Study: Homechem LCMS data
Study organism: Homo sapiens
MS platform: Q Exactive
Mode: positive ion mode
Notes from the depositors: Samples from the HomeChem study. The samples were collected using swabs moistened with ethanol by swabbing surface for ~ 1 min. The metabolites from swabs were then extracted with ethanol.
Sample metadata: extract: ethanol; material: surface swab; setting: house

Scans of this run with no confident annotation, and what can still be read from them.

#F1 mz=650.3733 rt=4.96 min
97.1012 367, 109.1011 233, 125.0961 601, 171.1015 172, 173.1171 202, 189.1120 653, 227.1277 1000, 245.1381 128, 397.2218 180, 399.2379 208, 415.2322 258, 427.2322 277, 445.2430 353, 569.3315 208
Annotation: Peaks explained: 227.1277 C12H19O4+, 189.1120 C9H17O4+. Tentative composition C31H56NO13+.

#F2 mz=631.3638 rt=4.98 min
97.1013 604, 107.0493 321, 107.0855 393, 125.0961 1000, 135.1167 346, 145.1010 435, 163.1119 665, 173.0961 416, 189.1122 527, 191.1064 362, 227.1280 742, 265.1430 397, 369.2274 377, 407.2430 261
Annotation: Tentative formulas, best first: C39H51O7+, score 0.52. If right, neutral C39H50O7, [M+H]+. Assuming C39H51O7+: peaks explained: 227.1280 C12H19O4+, 163.1119 C11H15O+, 97.1013 C7H13+.

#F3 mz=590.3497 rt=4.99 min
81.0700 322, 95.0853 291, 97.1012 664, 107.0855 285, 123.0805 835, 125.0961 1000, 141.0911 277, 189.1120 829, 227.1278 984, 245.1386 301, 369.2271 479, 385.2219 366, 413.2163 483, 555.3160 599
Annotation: Fragment formulas: 227.1278 C12H19O4+, 189.1120 C9H17O4+, 97.1012 C7H13+. Tentative composition C29H52NO11+.

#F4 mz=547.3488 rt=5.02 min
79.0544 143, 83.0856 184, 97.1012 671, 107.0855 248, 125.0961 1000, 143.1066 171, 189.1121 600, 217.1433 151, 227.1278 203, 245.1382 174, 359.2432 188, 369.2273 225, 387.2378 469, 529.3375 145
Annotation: Fragments: 387.2378 C20H35O7+, 369.2273 C20H33O6+, 227.1278 C12H19O4+, 189.1121 C9H17O4+, 107.0855 C8H11+, 97.1012 C7H13+. C28H51O10+; most likely C28H50O10 as [M+H]+. No structure assigned.

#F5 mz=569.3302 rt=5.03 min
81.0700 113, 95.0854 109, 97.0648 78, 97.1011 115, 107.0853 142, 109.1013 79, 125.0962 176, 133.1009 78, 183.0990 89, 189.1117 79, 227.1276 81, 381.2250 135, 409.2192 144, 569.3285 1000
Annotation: Tentative composition C28H50NaO10+.

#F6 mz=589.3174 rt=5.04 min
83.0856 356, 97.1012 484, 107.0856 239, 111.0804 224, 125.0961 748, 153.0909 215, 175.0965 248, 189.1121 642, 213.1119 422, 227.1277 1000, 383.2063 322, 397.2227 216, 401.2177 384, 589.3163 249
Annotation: Small ions: 111.0804 C7H11O+, 107.0856 C8H11+, 97.1012 C7H13+, 83.0856 C6H11+.

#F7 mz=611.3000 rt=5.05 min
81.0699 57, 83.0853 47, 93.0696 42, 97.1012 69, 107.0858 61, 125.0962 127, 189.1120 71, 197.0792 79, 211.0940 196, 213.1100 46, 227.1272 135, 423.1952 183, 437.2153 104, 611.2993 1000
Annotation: Small ions: 107.0858 C8H11+, 97.1012 C7H13+, 93.0696 C7H9+, 83.0853 C6H11+, 81.0699 C6H9+.

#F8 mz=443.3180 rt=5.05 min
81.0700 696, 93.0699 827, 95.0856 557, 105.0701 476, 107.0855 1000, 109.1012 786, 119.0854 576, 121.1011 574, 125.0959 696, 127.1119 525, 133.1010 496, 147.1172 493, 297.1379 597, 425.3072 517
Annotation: Tentative composition C28H43O4+. This scan alone may not settle the call.

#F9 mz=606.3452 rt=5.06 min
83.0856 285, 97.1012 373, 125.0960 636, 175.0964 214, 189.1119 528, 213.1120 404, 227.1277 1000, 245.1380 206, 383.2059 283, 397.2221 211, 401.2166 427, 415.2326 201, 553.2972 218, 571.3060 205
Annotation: Assigned ions: 401.2166 C20H33O8+, 227.1277 C12H19O4+, 213.1120 C11H17O4+, 189.1119 C9H17O4+, 97.1012 C7H13+, 83.0856 C6H11+. Tentative composition C29H52NO12+.

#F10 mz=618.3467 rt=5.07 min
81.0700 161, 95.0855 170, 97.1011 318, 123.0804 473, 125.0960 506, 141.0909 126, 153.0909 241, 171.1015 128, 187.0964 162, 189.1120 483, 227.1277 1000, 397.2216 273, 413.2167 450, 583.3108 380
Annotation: Tentative formulas, best first: C30H52NO12+, score 0.24. Mass differences fit H2O + NH3 to 583.3108. Small ions: 171.1015 C9H15O3+, 141.0909 C8H13O2+, 97.1011 C7H13+, 95.0855 C7H11+, 81.0700 C6H9+.

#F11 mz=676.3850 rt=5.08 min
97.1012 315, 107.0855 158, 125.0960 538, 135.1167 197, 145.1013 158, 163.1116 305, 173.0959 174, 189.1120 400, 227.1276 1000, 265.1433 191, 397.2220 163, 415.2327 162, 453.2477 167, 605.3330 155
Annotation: Tentative formulas, best first: C40H54NO8+, score 0.38. Small ions: 163.1116 C11H15O+, 145.1013 C11H13+, 135.1167 C10H15+, 107.0855 C8H11+, 97.1012 C7H13+.

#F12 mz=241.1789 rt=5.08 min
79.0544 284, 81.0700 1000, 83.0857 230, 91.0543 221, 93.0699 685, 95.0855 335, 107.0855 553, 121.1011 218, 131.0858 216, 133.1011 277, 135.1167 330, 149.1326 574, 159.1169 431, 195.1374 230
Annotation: Main product ions: 149.1326 C11H17+, 107.0855 C8H11+, 93.0699 C7H9+, 81.0700 C6H9+. Tentatively the lipid FA 12:2;O ethyl ester (C14H24O3, [M+H]+).

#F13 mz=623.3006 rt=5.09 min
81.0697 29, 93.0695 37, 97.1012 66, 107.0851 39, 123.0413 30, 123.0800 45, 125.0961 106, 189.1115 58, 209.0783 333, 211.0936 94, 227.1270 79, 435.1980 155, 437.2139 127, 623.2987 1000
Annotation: Small ions: 107.0851 C8H11+, 97.1012 C7H13+, 93.0695 C7H9+, 81.0697 C6H9+.

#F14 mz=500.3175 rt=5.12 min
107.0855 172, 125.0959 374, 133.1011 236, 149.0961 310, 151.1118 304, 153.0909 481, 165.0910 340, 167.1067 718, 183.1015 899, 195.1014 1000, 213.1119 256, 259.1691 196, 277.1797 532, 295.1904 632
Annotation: Small ions: 151.1118 C10H15O+, 149.0961 C10H13O+, 133.1011 C10H13+, 107.0855 C8H11+.

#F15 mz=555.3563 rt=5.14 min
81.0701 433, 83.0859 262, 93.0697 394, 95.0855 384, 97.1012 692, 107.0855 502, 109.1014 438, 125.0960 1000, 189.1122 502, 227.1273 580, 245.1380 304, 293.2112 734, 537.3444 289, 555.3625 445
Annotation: Tentative composition C30H51O9+.

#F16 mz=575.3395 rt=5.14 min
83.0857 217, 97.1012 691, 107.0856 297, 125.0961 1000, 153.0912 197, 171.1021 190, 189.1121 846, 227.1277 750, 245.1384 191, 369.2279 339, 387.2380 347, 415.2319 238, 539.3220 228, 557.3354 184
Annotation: Small ions: 171.1021 C9H15O3+, 153.0912 C9H13O2+, 107.0856 C8H11+, 97.1012 C7H13+, 83.0857 C6H11+.

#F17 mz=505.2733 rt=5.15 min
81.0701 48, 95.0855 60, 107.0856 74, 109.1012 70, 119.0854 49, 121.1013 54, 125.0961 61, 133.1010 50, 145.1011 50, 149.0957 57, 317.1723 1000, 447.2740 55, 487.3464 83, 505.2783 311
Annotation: Small ions: 145.1011 C11H13+, 133.1010 C10H13+, 109.1012 C8H13+, 107.0856 C8H11+, 95.0855 C7H11+.

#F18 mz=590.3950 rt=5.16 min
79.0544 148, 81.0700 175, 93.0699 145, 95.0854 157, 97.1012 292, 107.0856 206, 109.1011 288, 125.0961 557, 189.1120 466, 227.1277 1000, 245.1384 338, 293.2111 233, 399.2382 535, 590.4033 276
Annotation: Small ions: 109.1011 C8H13+, 107.0856 C8H11+, 97.1012 C7H13+, 95.0854 C7H11+, 93.0699 C7H9+, 81.0700 C6H9+, 79.0544 C6H7+.

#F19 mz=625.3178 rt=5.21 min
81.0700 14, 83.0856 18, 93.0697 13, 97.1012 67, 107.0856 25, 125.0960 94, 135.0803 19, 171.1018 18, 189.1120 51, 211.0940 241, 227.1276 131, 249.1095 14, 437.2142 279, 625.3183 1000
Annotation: Fragments: 437.2142 C21H34NaO8+, 227.1276 C12H19O4+, 211.0940 C9H16NaO4+. Tentative composition C30H50NaO12+.

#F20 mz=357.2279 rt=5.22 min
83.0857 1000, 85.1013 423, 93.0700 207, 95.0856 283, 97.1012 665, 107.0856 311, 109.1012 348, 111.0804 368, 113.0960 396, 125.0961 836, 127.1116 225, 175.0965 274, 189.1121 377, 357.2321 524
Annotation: Tentative formulas, best first: C19H33O6+, score 0.68. If right, neutral C19H32O6, [M+H]+. Assuming C19H33O6+: fragment formulas: 97.1012 C7H13+, 85.1013 C6H13+, 83.0857 C6H11+.

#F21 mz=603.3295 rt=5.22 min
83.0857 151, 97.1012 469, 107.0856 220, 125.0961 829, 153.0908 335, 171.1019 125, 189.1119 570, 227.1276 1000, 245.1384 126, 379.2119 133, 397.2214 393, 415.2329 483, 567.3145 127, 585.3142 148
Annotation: Tentative formulas, best first: C30H52O10P+, score 0.33. Small ions: 171.1019 C9H15O3+, 107.0856 C8H11+, 97.1012 C7H13+, 83.0857 C6H11+.

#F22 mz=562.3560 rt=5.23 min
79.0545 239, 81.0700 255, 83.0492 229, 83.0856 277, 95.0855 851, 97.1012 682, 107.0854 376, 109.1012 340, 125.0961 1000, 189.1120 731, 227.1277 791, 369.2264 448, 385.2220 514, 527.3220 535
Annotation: Fragment formulas: 527.3220 C28H47O9+, 385.2220 C20H33O7+, 227.1277 C12H19O4+, 189.1120 C9H17O4+, 97.1012 C7H13+, 95.0855 C7H11+. Tentative composition C28H52NO10+.

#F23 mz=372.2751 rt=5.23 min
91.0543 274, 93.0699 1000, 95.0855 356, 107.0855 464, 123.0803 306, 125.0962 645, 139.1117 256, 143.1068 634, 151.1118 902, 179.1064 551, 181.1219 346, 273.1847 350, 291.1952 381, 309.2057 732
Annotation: Tentative formulas, best first: C20H38NO5+, score 0.84. Assuming C20H38NO5+: fragment formulas: 151.1118 C10H15O+, 93.0699 C7H9+.

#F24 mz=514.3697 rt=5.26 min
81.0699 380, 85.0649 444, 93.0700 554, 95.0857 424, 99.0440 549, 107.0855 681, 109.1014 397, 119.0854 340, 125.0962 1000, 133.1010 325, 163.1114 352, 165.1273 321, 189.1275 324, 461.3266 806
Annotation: Small ions: 119.0854 C9H11+, 109.1014 C8H13+, 107.0855 C8H11+, 99.0440 C5H7O2+, 95.0857 C7H11+, 93.0700 C7H9+, 85.0649 C5H9O+, 81.0699 C6H9+.

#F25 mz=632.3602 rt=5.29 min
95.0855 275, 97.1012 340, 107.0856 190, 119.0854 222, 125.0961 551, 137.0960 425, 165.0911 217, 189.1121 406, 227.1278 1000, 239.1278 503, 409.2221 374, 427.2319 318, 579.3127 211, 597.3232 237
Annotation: Tentative formulas, best first: C35H54NO7S+, score 0.20. Mass differences fit H2O + NH3 to 597.3232. Small ions: 137.0960 C9H13O+, 119.0854 C9H11+, 107.0856 C8H11+, 97.1012 C7H13+, 95.0855 C7H11+.

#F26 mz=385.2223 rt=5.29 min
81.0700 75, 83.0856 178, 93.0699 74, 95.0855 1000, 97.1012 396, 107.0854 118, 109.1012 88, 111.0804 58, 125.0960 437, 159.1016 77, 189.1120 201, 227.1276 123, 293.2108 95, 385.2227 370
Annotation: Tentative formulas, best first: C20H33O7+, score 0.89. Small ions: 159.1016 C8H15O3+, 109.1012 C8H13+, 107.0854 C8H11+, 97.1012 C7H13+, 95.0855 C7H11+, 93.0699 C7H9+, 83.0856 C6H11+, 81.0700 C6H9+.

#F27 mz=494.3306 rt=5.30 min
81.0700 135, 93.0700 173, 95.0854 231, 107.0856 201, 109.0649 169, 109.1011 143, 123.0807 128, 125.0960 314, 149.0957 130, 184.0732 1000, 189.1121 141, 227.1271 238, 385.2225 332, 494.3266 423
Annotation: Small ions: 109.1011 C8H13+, 109.0649 C7H9O+, 107.0856 C8H11+, 95.0854 C7H11+, 93.0700 C7H9+, 81.0700 C6H9+.

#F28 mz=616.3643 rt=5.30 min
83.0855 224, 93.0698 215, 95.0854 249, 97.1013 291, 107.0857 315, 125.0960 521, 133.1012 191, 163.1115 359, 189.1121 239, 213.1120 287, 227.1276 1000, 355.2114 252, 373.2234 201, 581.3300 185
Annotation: Tentative formulas, best first: C38H50NO6+, score 0.34. Small ions: 133.1012 C10H13+, 107.0857 C8H11+, 97.1013 C7H13+, 95.0854 C7H11+, 93.0698 C7H9+, 83.0855 C6H11+.

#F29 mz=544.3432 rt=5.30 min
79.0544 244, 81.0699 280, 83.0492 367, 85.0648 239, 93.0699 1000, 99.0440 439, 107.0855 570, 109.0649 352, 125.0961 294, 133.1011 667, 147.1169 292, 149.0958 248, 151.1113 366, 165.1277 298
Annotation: Tentative formulas, best first: C35H46NO4+, score 0.39. Small ions: 165.1277 C11H17O+, 147.1169 C11H15+, 133.1011 C10H13+, 109.0649 C7H9O+, 107.0855 C8H11+, 99.0440 C5H7O2+, 93.0699 C7H9+, 83.0492 C5H7O+.
